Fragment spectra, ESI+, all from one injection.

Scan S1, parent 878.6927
137.060:2 175.145:5 184.073:100 185.074:5 207.118:3 241.110:2 262.039:3 551.261:3 601.530:8[C36H74O4P+] 602.523:3 603.537:13[C39H71O4+] 604.527:3 605.552:5[C39H73O4+] 655.608:3 758.600:3 811.599:3 876.660:8 878.701:10[C52H97NO7P+ (precursor)]
Interpretation: Likely the lipid PC O-44:5 (C52H96NO7P, [M+H]+). A better scan would help confirm this. (p = 0.77). Eluted at 461 s.

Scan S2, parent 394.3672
81.073:9 102.092:29[C5H12NO+] 110.069:7 124.085:7 135.927:9 184.075:9 190.965:8 198.124:8 216.973:11 255.232:71[C16H31O2+] 256.225:11[C15H30NO2+] 267.076:7 312.291:100[C19H38NO2+] 313.291:14[C23H37+] 321.200:7 335.172:7 382.358:8 392.328:8
Interpretation: Best ion formula, uncertain: C25H48NO2+. (p = 0.84). Eluted at 472 s.
Structure candidates for C25H48NO2 [M]+, most likely first: 20% dicyclohexyl-(11-methoxy-11-oxoundecyl)-methylazanium, COC(=O)CCCCCCCCCC[N+](C)(C1CCCCC1)C1CCCCC1; 80% other

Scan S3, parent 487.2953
109.063:3 111.080:3 155.048:3 157.125:4 184.068:3 244.127:3 263.045:68[C13H12O4P+] 264.018:3 264.053:3 283.268:3 319.109:85[C17H20O4P+] 319.160:5 320.116:27 320.206:4 337.122:7 375.171:100[C21H28O4P+] 376.174:20 431.235:12[C25H36O4P+]
Interpretation: Tentatively CC(C)(C)c1cc2c(c(C(C)(C)C)c1)OP(=O)(O)Oc1c(cc(C(C)(C)C)cc1C(C)(C)C)C2 (C29H43O4P, [M+H]+). (p = 0.56). Eluted at 484 s.
Structure candidates for C29H43O4P [M+H]+, most likely first: 56% CC(C)(C)c1cc2c(c(C(C)(C)C)c1)OP(=O)(O)Oc1c(cc(C(C)(C)C)cc1C(C)(C)C)C2; 44% other

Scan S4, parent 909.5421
129.127:9[C8H17O+] 184.076:28 267.262:15 283.017:100 339.284:10[C19H40NaO3+] 341.307:10[C21H41O3+] 502.295:9 627.533:11 628.535:30 629.534:16 630.563:23 631.557:14 649.510:39 650.521:11 651.525:10 653.557:15 906.713:9 909.548:36[C47H83NaO13P+ (precursor)]
Interpretation: Best ion formula, uncertain: C47H83NaO13P+. (p = 0.68). Eluted at 447 s.

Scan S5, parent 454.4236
85.063:7[C5H9O+] 95.085:15[C7H11+] 102.120:8 115.074:9[C6H11O2+] 123.120:10 149.020:8 153.047:9 209.190:8[C14H25O+] 223.132:8 251.082:8 279.190:9 297.278:100[C19H37O2+] 298.287:16 311.144:6 354.337:87[C22H44NO2+] 355.339:15 419.350:7 454.426:28[C28H56NO3+ (precursor)]
Interpretation: Best ion formula, uncertain: C28H56NO3+. (p = 0.58). Eluted at 507 s.

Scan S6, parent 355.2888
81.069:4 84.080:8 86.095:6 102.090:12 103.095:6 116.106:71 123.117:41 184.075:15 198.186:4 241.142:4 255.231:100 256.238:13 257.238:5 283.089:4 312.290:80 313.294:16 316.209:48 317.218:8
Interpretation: Small ions: 123.117 C9H15+, 86.095 C5H12N+, 84.080 C5H10N+. Eluted at 433 s.

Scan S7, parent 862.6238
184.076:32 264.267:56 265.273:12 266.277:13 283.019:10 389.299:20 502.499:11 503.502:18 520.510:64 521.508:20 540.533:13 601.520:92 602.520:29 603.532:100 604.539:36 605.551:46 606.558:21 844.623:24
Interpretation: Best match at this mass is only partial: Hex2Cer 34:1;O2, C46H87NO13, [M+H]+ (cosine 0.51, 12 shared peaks). Eluted at 441 s.

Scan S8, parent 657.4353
149.059:8[C9H9O2+] 163.110:9[C11H15O+] 219.175:12[C15H23O+] 259.169:5[C17H23O2+] 267.121:88[C14H19O5+] 268.124:17 323.185:100[C18H27O5+] 324.187:20 379.247:4[C22H35O5+] 415.175:30[C23H27O7+] 416.176:6 433.187:21[C23H29O8+] 434.190:7 471.238:20[C27H35O7+] 472.242:6 489.240:5 527.299:18[C31H43O7+] 528.305:7
Interpretation: Tentatively CC(C)(C)c1cc(CCC(=O)OCC(CO)(CO)COC(=O)CCc2cc(C(C)(C)C)c(O)c(C(C)(C)C)c2)cc(C(C)(C)C)c1O (C39H60O8, [M+H]+). Class: Benzene and substituted derivatives. (p = 0.65). Eluted at 511 s.
Structure candidates for C39H60O8 [M+H]+, most likely first: 65% CC(C)(C)c1cc(CCC(=O)OCC(CO)(CO)COC(=O)CCc2cc(C(C)(C)C)c(O)c(C(C)(C)C)c2)cc(C(C)(C)C)c1O; 7% CC(C)(C)c1cc(CCC(=O)OCC(C)(COC(=O)CCc2cc(C(C)(C)C)c(O)c(C(C)(C)C)c2)C(O)O)cc(C(C)(C)C)c1O; 28% other

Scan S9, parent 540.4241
102.091:12[C5H12NO+] 123.118:14[C9H15+] 124.121:3 283.262:44[C18H35O2+] 284.265:10 300.283:3 340.319:100[C21H42NO2+] 341.321:26 342.324:5 366.332:4 540.425:9[C31H58NO6+ (precursor)]
Interpretation: Likely formula C31H57NO6 ([M+H]+, ion C31H58NO6+). Class: Fatty Acyls. (p = 0.81). Eluted at 488 s.
Structure candidates for C31H57NO6 [M+H]+, most likely first: 23% CCCCCCCCCCCCCCCC(=O)OCCN1C(C)(C)CC(OC(=O)CCC(=O)O)CC1(C)C (in silico); 77% other

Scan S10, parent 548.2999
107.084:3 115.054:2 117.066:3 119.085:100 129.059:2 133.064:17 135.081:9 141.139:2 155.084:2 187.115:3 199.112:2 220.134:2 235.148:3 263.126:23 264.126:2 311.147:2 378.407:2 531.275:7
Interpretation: Small ions: 135.081 C9H11O+, 119.085 C9H11+. Formula candidates: C25H46N3O8S+ 0.31. Eluted at 516 s.

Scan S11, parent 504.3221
263.045:16[C13H12O4P+] 319.108:51[C17H20O4P+] 320.113:7 337.115:2 375.171:100[C21H28O4P+] 376.174:22 377.176:3 431.234:22[C25H36O4P+] 432.236:5 487.293:5[C29H44O4P+] 488.294:2
Interpretation: Tentatively CC(C)(C)c1cc2c(c(C(C)(C)C)c1)OP(=O)(O)Oc1c(cc(C(C)(C)C)cc1C(C)(C)C)C2 (C29H43O4P, [M+NH4]+). (p = 0.61). Eluted at 492 s.
Structure candidates for C29H43O4P [M+NH4]+, most likely first: 61% CC(C)(C)c1cc2c(c(C(C)(C)C)c1)OP(=O)(O)Oc1c(cc(C(C)(C)C)cc1C(C)(C)C)C2; 39% other

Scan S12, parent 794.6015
138.055:2 146.981:4 184.073:100 185.076:6 587.535:3 605.548:11[C39H73O4+] 606.553:9[C35H77NO4P+] 607.555:4 609.525:2 733.511:7 734.517:6 735.526:4[C43H76O7P+] 792.586:11 794.602:9[C46H85NO7P+ (precursor)]
Interpretation: Tentatively the lipid PC O-38:5 (C46H84NO7P, [M+H]+). A better scan would help confirm this. (p = 0.65). Eluted at 494 s.

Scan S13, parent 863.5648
177.161:7 184.075:29 264.269:25 267.274:6 282.278:7 337.272:7[C21H37O3+] 341.312:8 389.306:10[C25H41O3+] 520.511:26 521.505:15[C38H65+] 601.517:39[C39H69O4+] 602.532:20 603.533:100[C39H71O4+] 604.541:31 605.545:34 605.622:8[C41H81O2+] 606.558:12 845.617:7
Interpretation: Likely formula C45H83O13P ([M+H]+, ion C45H84O13P+). Class: Glycerophospholipids. (p = 0.82). Eluted at 454 s.

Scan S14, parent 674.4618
184.071:28 219.176:11[C15H23O+] 267.122:88[C14H19O5+] 268.123:13 323.186:100[C18H27O5+] 324.187:16 379.250:11 415.175:35 416.182:7 433.187:26[C23H29O8+] 434.201:5 471.239:32 472.238:14 489.246:18[C27H37O8+] 490.246:9[C26H36NO8+] 527.300:36 528.301:9 545.312:9[C31H45O8+]
Interpretation: Likely CC(C)(C)c1cc(CCC(=O)OCC(CO)(CO)COC(=O)CCc2cc(C(C)(C)C)c(O)c(C(C)(C)C)c2)cc(C(C)(C)C)c1O (C39H60O8, [M+NH4]+). (p = 0.77). Eluted at 512 s.
Structure candidates for C39H60O8 [M+NH4]+, most likely first: 77% CC(C)(C)c1cc(CCC(=O)OCC(CO)(CO)COC(=O)CCc2cc(C(C)(C)C)c(O)c(C(C)(C)C)c2)cc(C(C)(C)C)c1O; 23% other

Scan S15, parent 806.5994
123.119:4 125.000:5[C2H6O4P+] 184.073:100 185.076:11 203.183:4 312.287:6[C19H38NO2+] 337.273:14[C21H37O3+] 338.280:5[C17H41NO3P+] 339.289:5[C21H39O3+] 361.273:11[C23H37O3+] 387.290:8[C25H39O3+] 595.460:5 605.542:10 606.545:8[C38H72NO4+] 619.575:8 627.531:5 667.612:4 749.504:9
Interpretation: Best ion formula, uncertain: C47H85NO7P+. Eluted at 444 s.

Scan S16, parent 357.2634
85.069:8 109.100:13[C8H13+] 120.057:81 123.119:23 128.114:12 136.119:8 145.102:21[C11H13+] 146.103:9 239.092:8 255.232:100[C16H31O2+] 256.234:21 257.233:11 312.286:65 313.293:24 339.308:9 349.215:8 355.279:18 357.259:14[C20H37O5+ (precursor)]
Interpretation: Best ion formula, uncertain: C20H37O5+. (p = 0.57). Eluted at 462 s.

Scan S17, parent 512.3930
81.070:2 102.091:17[C5H12NO+] 123.117:16[C9H15+] 255.231:54[C16H31O2+] 256.234:9 312.289:100[C19H38NO2+] 313.291:16 314.292:3 338.304:7[C21H40NO2+] 512.395:11[C29H54NO6+ (precursor)]
Interpretation: Likely formula C29H53NO6 ([M+H]+, ion C29H54NO6+). (p = 0.76). Eluted at 443 s.
Structure candidates for C29H53NO6 [M+H]+, most likely first: 17% CCCCCCCCCCCCCC(=O)OCCN1C(C)(C)CC(OC(=O)CCC(=O)O)CC1(C)C (in silico); 83% other

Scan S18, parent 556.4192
102.092:5[C5H12NO+] 102.113:2 123.046:3 123.118:11[C9H15+] 255.232:34[C16H31O2+] 256.240:4 312.288:100[C19H38NO2+] 313.293:29 338.300:4 339.305:4 556.415:12[C31H58NO7+ (precursor)]
Interpretation: Likely formula C31H57NO7 ([M+H]+, ion C31H58NO7+). A better scan would help confirm this. (p = 0.74). Eluted at 442 s.
Structure candidates for C31H57NO7 [M+H]+, most likely first: 13% CCCCCCCCCCCCCC(=O)OCCN1C(C)(C)CC(OC(=O)CCC(=O)OCCO)CC1(C)C (in silico); 87% other

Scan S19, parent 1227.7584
168.065:5[C8H10NO3+] 204.086:13[C8H14NO5+] 366.140:100[C14H24NO10+] 367.143:13 520.519:10 521.519:5 528.193:9 606.550:4 682.559:5 683.573:4 684.561:3 700.538:3 722.568:3 725.552:3 768.595:4[C44H82NO9+] 792.589:7[C46H82NO9+] 794.591:5[C42H84NO12+] 1096.865:3
Interpretation: Best ion formula, uncertain: C60H111N2O23+. (p = 0.75). Eluted at 462 s.
Structure candidates for C60H110N2O23 [M+H]+, most likely first: 14% Gb4Cer d18:1/16:0, CCCCCCCCCCCCCC=CC(O)C(COC1OC(CO)C(OC2OC(CO)C(OC3OC(CO)C(O)C(OC4OC(CO)C(O)C(O)C4NC(C)=O)C3O)C(O)C2O)C(O)C1O)NC(=O)CCCCCCCCCCCCCCC; 12% Gb4Cer d18:0/16:1, CCCCCCC=CCCCCCCCC(=O)NC(COC1OC(CO)C(OC2OC(CO)C(OC3OC(CO)C(O)C(OC4OC(CO)C(O)C(O)C4NC(C)=O)C3O)C(O)C2O)C(O)C1O)C(O)CCCCCCCCCCCCCCC; 9% GA1 d18:1/16:0, CCCCCCCCCCCCCC=CC(O)C(COC1OC(CO)C(OC2OC(CO)C(OC3OC(CO)C(O)C(OC4OC(CO)C(O)C(O)C4O)C3NC(C)=O)C(O)C2O)C(O)C1O)NC(=O)CCCCCCCCCCCCCCC; 6% GA1 d20:1/14:0, CCCCCCCCCCCCCCCC=CC(O)C(COC1OC(CO)C(OC2OC(CO)C(OC3OC(CO)C(O)C(OC4OC(CO)C(O)C(O)C4O)C3NC(C)=O)C(O)C2O)C(O)C1O)NC(=O)CCCCCCCCCCCCC; 59% other

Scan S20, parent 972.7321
264.269:100[C18H34N+] 265.274:19 282.276:22[C18H36NO+] 610.586:13[C42H76NO+] 612.600:39 614.608:20[C38H80NO4+] 628.605:46[C42H78NO2+] 629.604:26[C39H81O5+] 630.618:96[C42H80NO2+] 631.619:44 632.633:61[C42H82NO2+] 633.633:21 634.632:12 650.660:19[C46H84N+] 954.722:25[C54H100NO12+] 955.745:15 956.739:28 957.734:11
Interpretation: Likely formula C54H101NO13 ([M+H]+, ion C54H102NO13+). Class: Sphingolipids. (p = 0.98). Eluted at 461 s.

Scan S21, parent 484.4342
95.087:6[C7H11+] 97.108:5 99.044:5[C5H7O2+] 129.090:7[C7H13O2+] 195.101:4[C11H15O3+] 199.046:6 264.267:5[C18H34N+] 269.131:4 281.866:5 283.262:50[C18H35O2+] 284.265:9 300.292:12 340.321:100[C21H42NO2+] 341.323:41 342.334:6[C21H44NO2+] 353.140:5 353.194:5 484.434:24[C29H58NO4+ (precursor)]
Interpretation: Best ion formula, uncertain: C29H58NO4+. (p = 0.60). Eluted at 478 s.

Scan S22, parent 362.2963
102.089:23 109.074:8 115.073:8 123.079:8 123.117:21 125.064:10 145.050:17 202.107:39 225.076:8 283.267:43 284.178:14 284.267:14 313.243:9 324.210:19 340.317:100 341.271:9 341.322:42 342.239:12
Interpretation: Small ions: 123.117 C9H15+. Eluted at 453 s.

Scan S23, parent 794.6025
184.073:100 185.076:8 265.256:3 339.288:2 605.549:30[C39H73O4+] 606.552:21[C35H77NO4P+] 607.557:10 608.555:3 733.513:5 735.524:3 792.593:4 794.600:4
Interpretation: Tentatively the lipid PC O-38:5 (C46H84NO7P, [M+H]+). A better scan would help confirm this. (p = 0.60). Eluted at 470 s.

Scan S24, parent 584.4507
81.072:2 102.090:3 110.069:2 123.117:8[C9H15+] 283.264:24[C18H35O2+] 284.268:7 285.181:2 340.319:100[C21H42NO2+] 341.322:20 342.328:3 366.332:2 367.341:3 423.398:2 533.845:2 584.457:9[C33H62NO7+ (precursor)]
Interpretation: Likely formula C33H61NO7 ([M+H]+, ion C33H62NO7+). Class: Fatty Acyls. A better scan would help confirm this. (p = 0.87). Eluted at 487 s.
Structure candidates for C33H61NO7 [M+H]+, most likely first: 17% CCCCCCCCCCCCCCCC(=O)OCCN1C(C)(C)CC(OC(=O)CCC(=O)OCCO)CC1(C)C (in silico); 83% other

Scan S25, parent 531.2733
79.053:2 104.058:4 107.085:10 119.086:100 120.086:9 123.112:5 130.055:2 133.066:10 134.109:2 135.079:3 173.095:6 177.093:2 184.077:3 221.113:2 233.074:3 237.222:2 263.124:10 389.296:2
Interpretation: Small ions: 119.086 C9H11+, 107.085 C8H11+. Eluted at 516 s.

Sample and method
Species: Homo sapiens
MS platform: maXis
Preparation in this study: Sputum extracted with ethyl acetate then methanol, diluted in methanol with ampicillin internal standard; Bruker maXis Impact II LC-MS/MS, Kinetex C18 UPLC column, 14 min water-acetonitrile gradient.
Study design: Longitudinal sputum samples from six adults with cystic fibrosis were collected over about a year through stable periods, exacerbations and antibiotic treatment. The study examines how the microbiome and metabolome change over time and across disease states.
Material: sputum
Extract: ethyl acetate and methanol
Clinical group: cystic fibrosis
Method: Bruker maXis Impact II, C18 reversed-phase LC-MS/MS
Study: Longitudinal CF Sputum Samples
Keywords: Cystic Fibrosis
MassIVE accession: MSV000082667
